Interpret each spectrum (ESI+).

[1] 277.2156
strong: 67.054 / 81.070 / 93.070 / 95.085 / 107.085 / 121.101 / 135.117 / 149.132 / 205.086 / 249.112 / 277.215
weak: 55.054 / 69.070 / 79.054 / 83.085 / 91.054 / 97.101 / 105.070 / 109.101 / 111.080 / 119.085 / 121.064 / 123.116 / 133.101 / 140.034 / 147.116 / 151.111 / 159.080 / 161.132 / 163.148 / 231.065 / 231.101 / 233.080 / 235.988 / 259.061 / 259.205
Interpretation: Ion formula C18H29O2+; adduct and structure open. Elutes at 5.8 min.
Peak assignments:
- 277.215 = precursor
- 259.205 = C18H27O+ (loss of H2O)
- 163.148 = C12H19+
- 161.132 = C12H17+
- 151.111 = C10H15O+
- 149.132 = C11H17+
- 147.116 = C11H15+
- 135.117 = C10H15+
- 133.101 = C10H13+
- 123.116 = C9H15+
- 121.101 = C9H13+
- 121.064 = C8H9O+
- 119.085 = C9H11+
- 111.080 = C7H11O+
- 109.101 = C8H13+
- 107.085 = C8H11+
- 105.070 = C8H9+
- 97.101 = C7H13+
- 95.085 = C7H11+
- 93.070 = C7H9+
- 91.054 = C7H7+
- 83.085 = C6H11+
- 81.070 = C6H9+
- 79.054 = C6H7+
- 69.070 = C5H9+
- 67.054 = C5H7+
- 55.054 = C4H7+

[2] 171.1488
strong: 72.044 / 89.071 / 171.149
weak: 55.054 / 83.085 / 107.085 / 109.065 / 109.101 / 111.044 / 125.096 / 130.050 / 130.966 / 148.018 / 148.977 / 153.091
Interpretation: [M+H]+ of C9H18N2O; best candidate, uncertain: 3-Cyclohexyl-1,1-dimethylurea, CN(C)C(=O)NC1CCCCC1. Elutes at 5.8 min.
Peak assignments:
- 171.149 = precursor
- 125.096 = C8H13O+ (loss of CH6N2)
- 109.101 = C8H13+ (loss of CH6N2O)
- 107.085 = C8H11+ (loss of CH8N2O)
- 89.071 = C3H9N2O+ (loss of C6H10)
- 83.085 = C6H11+ (loss of C3H8N2O)
- 72.044 = C3H6NO+ (loss of C6H13N)
- 55.054 = C4H7+
Structure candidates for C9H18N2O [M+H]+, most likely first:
- 3-Cyclohexyl-1,1-dimethylurea, CN(C)C(=O)NC1CCCCC1 0.62
- other 0.38

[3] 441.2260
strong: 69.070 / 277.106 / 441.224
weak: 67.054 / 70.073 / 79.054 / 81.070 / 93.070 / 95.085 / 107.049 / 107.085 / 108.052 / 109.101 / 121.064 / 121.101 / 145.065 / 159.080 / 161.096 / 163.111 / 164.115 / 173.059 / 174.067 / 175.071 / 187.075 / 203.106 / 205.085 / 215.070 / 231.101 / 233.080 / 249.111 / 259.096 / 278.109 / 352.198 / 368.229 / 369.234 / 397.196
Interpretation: Best ion formula, uncertain: C26H33O6+. Elutes at 5.9 min.
Peak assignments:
- 441.224 = precursor
- 277.106 = C15H17O5+
- 259.096 = C15H15O4+
- 233.080 = C13H13O4+
- 231.101 = C14H15O3+
- 215.070 = C13H11O3+
- 205.085 = C12H13O3+
- 203.106 = C13H15O2+
- 187.075 = C12H11O2+
- 174.067 = C11H10O2+•
- 173.059 = C11H9O2+
- 163.111 = C11H15O+
- 161.096 = C11H13O+
- 159.080 = C11H11O+
- 145.065 = C10H9O+
- 121.101 = C9H13+
- 121.064 = C8H9O+
- 109.101 = C8H13+
- 107.085 = C8H11+
- 107.049 = C7H7O+
- 95.085 = C7H11+
- 93.070 = C7H9+
- 81.070 = C6H9+
- 79.054 = C6H7+
- 69.070 = C5H9+
- 67.054 = C5H7+

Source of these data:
Source given for the study: Alternaria
Acquired on: Q Exactive
Preparation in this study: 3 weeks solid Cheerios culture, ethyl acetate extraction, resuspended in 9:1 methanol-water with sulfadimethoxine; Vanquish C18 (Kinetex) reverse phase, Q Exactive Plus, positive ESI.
Study design: Nearly 200 Alternaria isolates from a citizen-science soil collection were cultured in duplicate on Cheerios solid medium and extracted with ethyl acetate. LC-MS/MS profiling was used to assess chemical feature and scaffold diversity across ITS-based clades.
Method: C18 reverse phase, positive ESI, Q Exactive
Extract: ethyl acetate
Study: Chemical and Genetic Fungal Diversity
Keywords: LCMS, ALTERNARIA
